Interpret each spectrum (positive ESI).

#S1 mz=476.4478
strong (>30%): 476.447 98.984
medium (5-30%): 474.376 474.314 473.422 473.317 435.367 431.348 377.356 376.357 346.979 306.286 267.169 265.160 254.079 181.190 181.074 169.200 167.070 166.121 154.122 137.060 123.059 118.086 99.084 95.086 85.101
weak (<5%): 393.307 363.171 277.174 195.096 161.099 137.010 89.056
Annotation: Fragments with one fitting formula: 154.122 C9H16NO+, 137.060 C8H9O2+, 118.086 C5H12NO2+, 95.086 C7H11+, 85.101 C6H13+. Observed at 9.3 min.

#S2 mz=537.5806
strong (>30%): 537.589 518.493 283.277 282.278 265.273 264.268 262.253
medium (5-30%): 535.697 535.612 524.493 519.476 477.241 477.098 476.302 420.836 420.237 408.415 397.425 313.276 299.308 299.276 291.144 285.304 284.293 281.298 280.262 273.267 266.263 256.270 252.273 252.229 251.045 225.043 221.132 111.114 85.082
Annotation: Ion formula probably C36H74NO+. What was isolated is the M+1 isotope of that ion. Observed at 9.5 min.

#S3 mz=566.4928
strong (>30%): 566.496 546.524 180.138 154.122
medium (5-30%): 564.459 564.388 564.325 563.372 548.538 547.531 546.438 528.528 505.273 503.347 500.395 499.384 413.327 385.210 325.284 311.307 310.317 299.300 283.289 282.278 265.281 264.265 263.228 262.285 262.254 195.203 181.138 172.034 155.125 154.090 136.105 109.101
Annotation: Fragments with one fitting formula: 154.122 C9H16NO+, 109.101 C8H13+. Observed at 10.0 min.

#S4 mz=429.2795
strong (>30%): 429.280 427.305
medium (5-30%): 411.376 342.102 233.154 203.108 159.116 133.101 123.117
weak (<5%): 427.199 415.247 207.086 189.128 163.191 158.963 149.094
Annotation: Fragments with one fitting formula: 133.101 C10H13+, 123.117 C9H15+. Observed at 10.3 min.

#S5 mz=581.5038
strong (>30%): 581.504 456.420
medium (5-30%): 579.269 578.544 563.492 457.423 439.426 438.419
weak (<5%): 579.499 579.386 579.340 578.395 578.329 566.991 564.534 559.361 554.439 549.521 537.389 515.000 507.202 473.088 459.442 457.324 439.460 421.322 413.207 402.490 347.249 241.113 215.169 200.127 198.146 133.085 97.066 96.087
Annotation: Candidate ion formulas, none certain: C38H65N2O2+ (36% of fragment height). Top candidate: [M+H]+ of C38H64N2O2. Under C38H65N2O2+: peaks explained: 563.492 C38H63N2O+, 456.420 C31H54NO+, 439.460 C28H59N2O+, 439.426 C27H55N2O2+. Mass differences fit H2O to 563.492. Observed at 10.4 min.

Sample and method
Organism or sample type: Homo sapiens
Acquired on: maXis
Study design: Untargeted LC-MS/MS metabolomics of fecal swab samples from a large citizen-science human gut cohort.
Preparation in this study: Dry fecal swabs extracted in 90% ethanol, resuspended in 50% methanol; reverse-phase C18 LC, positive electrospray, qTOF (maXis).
Material: feces
Extract: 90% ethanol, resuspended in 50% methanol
Clinical group: healthy
Title: AmericanGut3K dataset
Accession: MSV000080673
